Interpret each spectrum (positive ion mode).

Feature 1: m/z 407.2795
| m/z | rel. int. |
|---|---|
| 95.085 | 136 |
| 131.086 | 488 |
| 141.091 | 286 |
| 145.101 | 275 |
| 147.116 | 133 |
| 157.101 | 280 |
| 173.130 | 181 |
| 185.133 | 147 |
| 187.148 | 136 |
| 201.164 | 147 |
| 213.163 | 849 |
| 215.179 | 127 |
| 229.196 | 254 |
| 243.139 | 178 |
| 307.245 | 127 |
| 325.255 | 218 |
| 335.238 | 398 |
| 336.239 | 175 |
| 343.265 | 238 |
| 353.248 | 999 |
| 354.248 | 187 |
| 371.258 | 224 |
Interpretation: Neutral losses: 2 H2O to 371.258, 3 H2O to 353.248. Fragment formulas: 353.248 C24H33O2+, 335.238 C24H31O+, 131.086 C10H11+. Likely formula C24H38O5 ([M+H]+, ion C24H39O5+). Confidence 0.87. RT 336 s.
Ranked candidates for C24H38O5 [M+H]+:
  CC(CCC(=O)O)C1CCC2C3C(=CC(O)C12C)C1(C)CCC(O)CC1CC3O 10%
  3alpha,12beta-Dihydroxy-11-oxo-5beta-cholan-24-oic Acid, CC(CCC(=O)O)C1CCC2C3CCC4CC(O)CCC4(C)C3C(=O)C(O)C12C 6%
  CC(CCC(=O)O)C1CCC2C3C(O)CC4CC(O)CCC4(C)C3C(=O)CC12C 3%
  none of these 81%

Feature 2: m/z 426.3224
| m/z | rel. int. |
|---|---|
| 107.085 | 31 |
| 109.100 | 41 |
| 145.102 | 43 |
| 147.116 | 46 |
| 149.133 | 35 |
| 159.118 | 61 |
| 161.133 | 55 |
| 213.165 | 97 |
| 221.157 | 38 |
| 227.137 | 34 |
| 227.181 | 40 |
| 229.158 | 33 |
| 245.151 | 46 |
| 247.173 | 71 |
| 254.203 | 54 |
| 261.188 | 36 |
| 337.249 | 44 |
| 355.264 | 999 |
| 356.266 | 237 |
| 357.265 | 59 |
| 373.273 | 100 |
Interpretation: [M+NH4]+ of C24H40O5; a weak lead is cholic acid, CC(CCC(=O)O)C1CCC2C3C(O)CC4CC(O)CCC4(C)C3CC(O)C12C or something close to it. Class: Steroids and steroid derivatives. This ion alone may not settle the call. Confidence 0.70. RT 340 s.

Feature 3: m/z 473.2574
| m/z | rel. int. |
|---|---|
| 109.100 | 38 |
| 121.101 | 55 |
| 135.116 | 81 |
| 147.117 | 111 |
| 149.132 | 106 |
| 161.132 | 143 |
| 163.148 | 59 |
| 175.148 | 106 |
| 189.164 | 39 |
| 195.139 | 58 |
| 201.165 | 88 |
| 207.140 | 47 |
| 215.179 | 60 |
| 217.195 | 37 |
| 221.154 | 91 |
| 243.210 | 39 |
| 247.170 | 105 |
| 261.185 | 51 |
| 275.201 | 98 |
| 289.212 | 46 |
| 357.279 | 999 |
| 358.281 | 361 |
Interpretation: Composition C24H41O7S+; not identified further. RT 341 s.

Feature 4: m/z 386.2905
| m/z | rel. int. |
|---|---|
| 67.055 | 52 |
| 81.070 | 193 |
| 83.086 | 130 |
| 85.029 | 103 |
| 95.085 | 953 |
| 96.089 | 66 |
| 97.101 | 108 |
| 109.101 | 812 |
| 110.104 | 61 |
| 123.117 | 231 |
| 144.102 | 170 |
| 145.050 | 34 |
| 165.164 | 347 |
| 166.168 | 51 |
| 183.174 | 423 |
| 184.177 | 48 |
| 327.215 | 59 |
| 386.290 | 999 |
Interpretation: Fragments: 183.174 C12H23O+, 165.164 C12H21+, 123.117 C9H15+, 109.101 C8H13+, 95.085 C7H11+, 81.070 C6H9+. Likely formula C21H39NO5 ([M+H]+, ion C21H40NO5+). Confidence 0.85. RT 344 s.

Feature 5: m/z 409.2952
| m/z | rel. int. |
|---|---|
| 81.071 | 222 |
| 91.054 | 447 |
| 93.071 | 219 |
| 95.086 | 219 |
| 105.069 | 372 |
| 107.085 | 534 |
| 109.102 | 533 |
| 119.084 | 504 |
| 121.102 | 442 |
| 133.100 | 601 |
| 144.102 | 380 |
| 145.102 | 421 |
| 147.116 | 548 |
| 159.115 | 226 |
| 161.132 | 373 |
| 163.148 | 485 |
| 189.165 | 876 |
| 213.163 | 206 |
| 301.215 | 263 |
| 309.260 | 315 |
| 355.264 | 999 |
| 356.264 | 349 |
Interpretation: Neutral losses: 3 H2O to 355.264. Composition C24H41O5+; not identified further. Class: Steroids and steroid derivatives. A better scan would help confirm this. Confidence 0.97. RT 346 s.

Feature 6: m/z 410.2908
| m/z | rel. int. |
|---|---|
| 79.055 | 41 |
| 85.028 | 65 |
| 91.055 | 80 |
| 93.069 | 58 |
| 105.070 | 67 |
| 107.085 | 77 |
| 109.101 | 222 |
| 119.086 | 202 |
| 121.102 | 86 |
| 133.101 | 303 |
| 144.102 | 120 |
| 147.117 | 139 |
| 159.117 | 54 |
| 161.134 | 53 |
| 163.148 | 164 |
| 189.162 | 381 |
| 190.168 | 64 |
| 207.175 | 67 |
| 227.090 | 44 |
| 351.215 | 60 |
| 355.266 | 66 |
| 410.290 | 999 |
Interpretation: Peaks explained: 163.148 C12H19+, 147.117 C11H15+, 144.102 C7H14NO2+, 133.101 C10H13+, 119.086 C9H11+, 109.101 C8H13+. Likely formula C23H39NO5 ([M+H]+, ion C23H40NO5+). Confidence 0.78. RT 347 s.

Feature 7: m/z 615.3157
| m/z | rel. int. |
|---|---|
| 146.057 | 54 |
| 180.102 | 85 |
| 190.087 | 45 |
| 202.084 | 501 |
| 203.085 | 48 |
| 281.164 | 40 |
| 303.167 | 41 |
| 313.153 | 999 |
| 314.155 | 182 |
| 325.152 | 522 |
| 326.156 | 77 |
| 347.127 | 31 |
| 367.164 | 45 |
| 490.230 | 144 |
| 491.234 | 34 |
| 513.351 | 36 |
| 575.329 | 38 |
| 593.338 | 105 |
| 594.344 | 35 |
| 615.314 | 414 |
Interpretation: Peaks explained: 490.230 C26H33N3NaO5+, 325.152 C17H22N2NaO3+, 313.153 C16H22N2NaO3+, 202.084 C10H13NNaO2+. Likely Urobilinogen, CCC1=C(C)C(Cc2[nH]c(Cc3[nH]c(CC4NC(=O)C(C)=C4CC)c(C)c3CCC(=O)O)c(CCC(=O)O)c2C)NC1=O (C33H44N4O6, [M+Na]+). Class: Tetrapyrroles and derivatives. Confidence 0.71. RT 348 s.
Ranked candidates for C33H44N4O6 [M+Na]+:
  Urobilinogen, CCC1=C(C)C(Cc2[nH]c(Cc3[nH]c(CC4NC(=O)C(C)=C4CC)c(C)c3CCC(=O)O)c(CCC(=O)O)c2C)NC1=O 71%
  CCC1=C(C)C(Cc2[nH]c(Cc3[nH]c(CC4NC(=O)C(CC)=C4C)c(C)c3CCC(=O)O)c(CCC(=O)O)c2C)NC1=O 8%
  none of these 21%

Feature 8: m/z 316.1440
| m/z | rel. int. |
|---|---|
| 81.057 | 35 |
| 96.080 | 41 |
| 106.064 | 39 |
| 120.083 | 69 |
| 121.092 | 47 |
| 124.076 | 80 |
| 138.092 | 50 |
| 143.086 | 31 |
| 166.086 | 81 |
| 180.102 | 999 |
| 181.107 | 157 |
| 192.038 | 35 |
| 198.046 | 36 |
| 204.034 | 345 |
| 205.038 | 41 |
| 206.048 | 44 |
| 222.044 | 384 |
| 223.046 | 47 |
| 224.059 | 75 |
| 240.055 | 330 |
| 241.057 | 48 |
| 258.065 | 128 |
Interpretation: Reads as calcium adduct ion (CaC13H26NO5+). Confidence 0.51. RT 348 s.

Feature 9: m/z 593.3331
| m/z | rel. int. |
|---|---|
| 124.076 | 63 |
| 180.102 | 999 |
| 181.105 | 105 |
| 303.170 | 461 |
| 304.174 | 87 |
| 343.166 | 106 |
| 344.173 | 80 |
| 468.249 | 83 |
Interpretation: [M+H]+ of C33H44N4O6; best candidate, uncertain: Urobilinogen, CCC1=C(C)C(Cc2[nH]c(Cc3[nH]c(CC4NC(=O)C(C)=C4CC)c(C)c3CCC(=O)O)c(CCC(=O)O)c2C)NC1=O. Class: Tetrapyrroles and derivatives. Confidence 0.69. RT 349 s.
Ranked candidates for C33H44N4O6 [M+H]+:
  Urobilinogen, CCC1=C(C)C(Cc2[nH]c(Cc3[nH]c(CC4NC(=O)C(C)=C4CC)c(C)c3CCC(=O)O)c(CCC(=O)O)c2C)NC1=O 69%
  CCC1=C(C)C(Cc2[nH]c(Cc3[nH]c(CC4NC(=O)C(CC)=C4C)c(C)c3CCC(=O)O)c(CCC(=O)O)c2C)NC1=O 6%
  none of these 25%

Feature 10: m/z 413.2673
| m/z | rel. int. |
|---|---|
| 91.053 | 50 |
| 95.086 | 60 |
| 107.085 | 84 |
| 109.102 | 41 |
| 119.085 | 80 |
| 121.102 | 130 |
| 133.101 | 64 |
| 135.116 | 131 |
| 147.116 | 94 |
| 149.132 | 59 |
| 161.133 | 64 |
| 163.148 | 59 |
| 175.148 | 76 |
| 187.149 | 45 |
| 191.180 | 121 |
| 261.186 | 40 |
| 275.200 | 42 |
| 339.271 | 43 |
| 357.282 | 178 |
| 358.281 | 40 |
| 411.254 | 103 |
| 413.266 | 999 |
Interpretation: Assigned ions: 191.180 C14H23+, 147.116 C11H15+, 135.116 C10H15+, 121.102 C9H13+. Ion formula probably C24H38NaO4+. Class: Steroids and steroid derivatives. Confidence 0.74. RT 354 s.
Ranked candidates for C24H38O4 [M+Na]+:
  CC(CCC(=O)O)C1CCC2C3CC(=O)C4CC(O)CCC4(C)C3CCC12C 10%
  7alpha-hydroxy-3-oxo-5beta-cholan-24-oate, CC(CCC(=O)O)C1CCC2C3C(O)CC4CC(=O)CCC4(C)C3CCC12C 8%
  Apocholic acid, CC(CCC(=O)O)C1CCC2=C3CCC4CC(O)CCC4(C)C3CC(O)C21C 8%
  none of these 74%

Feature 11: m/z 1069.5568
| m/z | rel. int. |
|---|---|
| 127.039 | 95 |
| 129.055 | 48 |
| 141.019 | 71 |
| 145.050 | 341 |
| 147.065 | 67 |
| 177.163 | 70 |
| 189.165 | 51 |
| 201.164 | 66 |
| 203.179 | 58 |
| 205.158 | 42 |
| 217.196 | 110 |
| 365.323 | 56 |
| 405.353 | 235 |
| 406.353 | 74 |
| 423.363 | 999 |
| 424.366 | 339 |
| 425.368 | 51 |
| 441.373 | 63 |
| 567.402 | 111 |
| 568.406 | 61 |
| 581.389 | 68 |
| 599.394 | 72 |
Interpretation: [M+H]+ of C54H84O21; probably Soyasaponin bg, CC1=C(O)C(=O)CC(OC2CC(C)(C)CC3C4=CCC5C6(C)CCC(OC7OC(C(=O)O)C(O)C(O)C7OC7OC(CO)C(O)C(O)C7OC7OC(C)C(O)C(O)C7O)C(C)(CO)C6CCC5(C)C4(C)CCC23C)O1 or a near isomer. Confidence 0.71. RT 358 s.
Ranked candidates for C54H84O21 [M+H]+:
  Soyasaponin bg, CC1=C(O)C(=O)CC(OC2CC(C)(C)CC3C4=CCC5C6(C)CCC(OC7OC(C(=O)O)C(O)C(O)C7OC7OC(CO)C(O)C(O)C7OC7OC(C)C(O)C(O)C7O)C(C)(CO)C6CCC5(C)C4(C)CCC23C)O1 71%
  none of these 29%

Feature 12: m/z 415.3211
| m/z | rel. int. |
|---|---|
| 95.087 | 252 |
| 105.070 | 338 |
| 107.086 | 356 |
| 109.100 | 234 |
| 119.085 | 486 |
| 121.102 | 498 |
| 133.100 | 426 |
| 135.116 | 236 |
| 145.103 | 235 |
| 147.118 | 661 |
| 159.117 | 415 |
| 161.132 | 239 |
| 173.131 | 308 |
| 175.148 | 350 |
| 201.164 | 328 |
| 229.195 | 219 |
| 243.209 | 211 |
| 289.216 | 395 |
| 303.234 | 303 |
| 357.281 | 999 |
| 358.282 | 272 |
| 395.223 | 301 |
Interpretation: Likely formula C27H46O5 ([M+H-2H2O]+, ion C27H43O3+). A better scan would help confirm this. Confidence 0.78. RT 359 s.
Ranked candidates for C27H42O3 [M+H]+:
  diosgenin, CC1CCC2(OC1)OC1CC3C4CC=C5CC(O)CCC5(C)C4CCC3(C)C1C2C 18%
  CC(CCCC(C)C1CCC2C3=CC=C4CC(O)CCC4(C)C3CCC21C)C(=O)O 4%
  none of these 78%

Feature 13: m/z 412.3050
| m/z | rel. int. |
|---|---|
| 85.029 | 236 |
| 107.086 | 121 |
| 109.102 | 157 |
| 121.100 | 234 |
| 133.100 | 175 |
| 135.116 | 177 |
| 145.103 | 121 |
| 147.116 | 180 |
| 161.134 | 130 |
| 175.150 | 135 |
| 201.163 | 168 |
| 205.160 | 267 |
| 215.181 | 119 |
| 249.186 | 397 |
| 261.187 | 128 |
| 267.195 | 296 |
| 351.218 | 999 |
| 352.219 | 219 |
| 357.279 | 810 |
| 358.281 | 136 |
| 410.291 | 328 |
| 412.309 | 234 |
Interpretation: Ion formula probably C23H42NO5+. A better scan would help confirm this. RT 359 s.

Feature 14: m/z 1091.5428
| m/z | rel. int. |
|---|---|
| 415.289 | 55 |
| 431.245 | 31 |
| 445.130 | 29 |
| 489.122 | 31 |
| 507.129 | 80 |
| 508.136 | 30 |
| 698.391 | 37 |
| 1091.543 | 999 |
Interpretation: [M+Na]+ of C54H84O21; a weak lead is Soyasaponin bg, CC1=C(O)C(=O)CC(OC2CC(C)(C)CC3C4=CCC5C6(C)CCC(OC7OC(C(=O)O)C(O)C(O)C7OC7OC(CO)C(O)C(O)C7OC7OC(C)C(O)C(O)C7O)C(C)(CO)C6CCC5(C)C4(C)CCC23C)O1 or something close to it. A better scan would help confirm this. Confidence 0.66. RT 359 s.
Ranked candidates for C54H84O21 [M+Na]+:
  Soyasaponin bg, CC1=C(O)C(=O)CC(OC2CC(C)(C)CC3C4=CCC5C6(C)CCC(OC7OC(C(=O)O)C(O)C(O)C7OC7OC(CO)C(O)C(O)C7OC7OC(C)C(O)C(O)C7O)C(C)(CO)C6CCC5(C)C4(C)CCC23C)O1 66%
  none of these 34%

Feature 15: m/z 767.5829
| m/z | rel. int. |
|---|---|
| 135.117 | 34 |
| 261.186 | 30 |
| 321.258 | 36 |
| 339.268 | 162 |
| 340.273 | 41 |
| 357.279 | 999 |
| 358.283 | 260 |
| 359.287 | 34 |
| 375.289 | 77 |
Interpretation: [M+H]+ of C48H78O7; a weak lead is CC(CCC(=O)OC1CCC2(C)C(CCC3C2CC(O)C2(C)C(C(C)CCC(=O)O)CCC32)C1)C1CCC2C3CCC4CC(O)CCC4(C)C3CC(O)C12C or something close to it. Confidence 0.52. RT 363 s.
Ranked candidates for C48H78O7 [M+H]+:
  CC(CCC(=O)OC1CCC2(C)C(C1)CC(O)C1C2CCC2(C)C(C(C)CCC(=O)O)CCC12)C1CCC2C3C(O)CC4CC(O)CCC4(C)C3CCC12C 12%
  CC(CCC(=O)OC1CCC2(C)C(CCC3C2CC(O)C2(C)C(C(C)CCC(=O)O)CCC32)C1)C1CCC2C3CCC4CC(O)CCC4(C)C3CC(O)C12C 8%
  CC(CCC(=O)O)C1CCC2C3C(O)CC4CC(OC(=O)CCC(C)C5CCC6C7CCC8CC(O)CCC8(C)C7CC(O)C56C)CCC4(C)C3CCC12C 3%
  CC(CCC(=O)OC1CCC2(C)C(C1)CC(O)C1C2CCC2(C)C(C(C)CCC(=O)O)CCC12)C1CCC2C3CC(O)C4CC(O)CCC4(C)C3CCC12C 3%
  CC(CCC(=O)OC1CC2CC(O)CCC2(C)C2CCC3(C)C(C(C)CCC(=O)O)CCC3C12)C1CCC2C3C(O)CC4CC(O)CCC4(C)C3CCC12C 3%
  none of these 71%

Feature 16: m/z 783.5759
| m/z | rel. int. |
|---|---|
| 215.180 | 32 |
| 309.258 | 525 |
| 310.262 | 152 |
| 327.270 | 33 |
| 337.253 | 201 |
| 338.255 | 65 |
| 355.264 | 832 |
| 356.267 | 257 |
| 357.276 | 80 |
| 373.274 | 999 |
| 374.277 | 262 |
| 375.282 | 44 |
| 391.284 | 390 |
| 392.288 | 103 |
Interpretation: Ion formula probably C48H79O8+. A better scan would help confirm this. Confidence 0.79. RT 366 s.

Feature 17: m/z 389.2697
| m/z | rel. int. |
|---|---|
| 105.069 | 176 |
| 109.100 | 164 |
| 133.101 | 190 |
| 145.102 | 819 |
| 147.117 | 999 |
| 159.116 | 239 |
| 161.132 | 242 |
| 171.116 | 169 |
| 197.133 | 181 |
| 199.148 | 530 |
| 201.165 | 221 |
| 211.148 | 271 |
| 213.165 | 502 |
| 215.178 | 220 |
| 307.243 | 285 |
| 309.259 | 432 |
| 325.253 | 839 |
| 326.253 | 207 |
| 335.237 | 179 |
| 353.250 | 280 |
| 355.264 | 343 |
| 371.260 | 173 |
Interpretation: Neutral losses: H2O to 371.260, 3 H2O to 335.237, CH2O2 + H2O to 325.253. [M+H]+ of C24H36O4; best candidate, uncertain: 3,12-Diketocholanic acid, CC(CCC(=O)O)C1CCC2C3CCC4CC(=O)CCC4(C)C3CC(=O)C12C. Class: Steroids and steroid derivatives. Confidence 0.67. RT 370 s.
Ranked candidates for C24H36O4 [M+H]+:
  3,12-Diketocholanic acid, CC(CCC(=O)O)C1CCC2C3CCC4CC(=O)CCC4(C)C3CC(=O)C12C 67%
  7,12-Dioxo-5beta-cholan-24-oic acid, CC(CCC(=O)O)C1CCC2C3C(=O)CC4CCCCC4(C)C3CC(=O)C12C 3%
  none of these 30%

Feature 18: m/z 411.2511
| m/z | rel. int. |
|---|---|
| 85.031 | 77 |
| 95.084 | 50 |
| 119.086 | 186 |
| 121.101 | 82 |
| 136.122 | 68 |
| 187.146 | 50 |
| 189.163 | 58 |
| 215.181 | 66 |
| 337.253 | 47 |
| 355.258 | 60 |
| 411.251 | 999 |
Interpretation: Ion formula probably C24H36NaO4+. Confidence 0.75. RT 370 s.
Ranked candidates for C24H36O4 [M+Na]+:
  C=CCC=CCC=CCCCCCCCc1c(O)c(OC)cc(OCC)c1O 9%
  CCCCOC(=O)C(C)=C1CCC(C)=CCCC2(C)OC2CCC(C)=CC1=O 4%
  none of these 87%

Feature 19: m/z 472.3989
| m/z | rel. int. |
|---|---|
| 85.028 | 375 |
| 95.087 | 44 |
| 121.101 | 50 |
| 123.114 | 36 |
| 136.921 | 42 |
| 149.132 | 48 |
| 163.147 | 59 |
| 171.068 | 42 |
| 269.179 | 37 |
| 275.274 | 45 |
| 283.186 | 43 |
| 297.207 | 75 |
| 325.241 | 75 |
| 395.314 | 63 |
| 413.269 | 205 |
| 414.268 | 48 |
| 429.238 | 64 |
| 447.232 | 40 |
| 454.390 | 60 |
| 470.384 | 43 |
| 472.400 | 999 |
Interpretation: Neutral losses: H2O to 454.390. Ion formula probably C27H54NO5+. A better scan would help confirm this. RT 375 s.

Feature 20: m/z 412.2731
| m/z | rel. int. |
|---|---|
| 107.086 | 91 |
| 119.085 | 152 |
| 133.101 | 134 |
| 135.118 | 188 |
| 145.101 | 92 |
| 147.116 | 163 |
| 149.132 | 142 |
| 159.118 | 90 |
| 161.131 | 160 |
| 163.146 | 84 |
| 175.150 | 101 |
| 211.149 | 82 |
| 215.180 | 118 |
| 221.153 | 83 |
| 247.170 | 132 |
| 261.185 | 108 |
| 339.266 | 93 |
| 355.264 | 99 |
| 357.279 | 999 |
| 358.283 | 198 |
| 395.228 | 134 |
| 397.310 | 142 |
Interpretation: By mass alone: 149.132 C11H17+, 147.116 C11H15+, 133.101 C10H13+. No confident formula. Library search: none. RT 387 s.

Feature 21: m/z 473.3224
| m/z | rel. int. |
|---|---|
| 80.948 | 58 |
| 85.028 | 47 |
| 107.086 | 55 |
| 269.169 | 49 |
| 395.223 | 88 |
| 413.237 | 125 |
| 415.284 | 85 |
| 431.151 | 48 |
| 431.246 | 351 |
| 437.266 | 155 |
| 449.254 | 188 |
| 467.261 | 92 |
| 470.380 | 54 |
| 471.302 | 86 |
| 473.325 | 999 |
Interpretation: Likely formula C27H46O5 ([M+Na]+, ion C27H46NaO5+). RT 390 s.

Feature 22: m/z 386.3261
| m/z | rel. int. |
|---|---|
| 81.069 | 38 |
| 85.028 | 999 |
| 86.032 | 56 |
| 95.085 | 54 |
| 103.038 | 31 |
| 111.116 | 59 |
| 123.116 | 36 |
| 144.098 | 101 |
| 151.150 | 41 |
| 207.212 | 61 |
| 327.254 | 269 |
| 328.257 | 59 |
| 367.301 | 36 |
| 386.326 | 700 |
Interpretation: Ion formula probably C22H44NO4+. A better scan would help confirm this. Confidence 0.78. RT 390 s.

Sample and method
Source: Acinonyx jubatus
MS platform: maXis
This injection: material: feces; health: healthy; method: C18 positive ESI maXis; treatment: original diet (Special Beef)
Project: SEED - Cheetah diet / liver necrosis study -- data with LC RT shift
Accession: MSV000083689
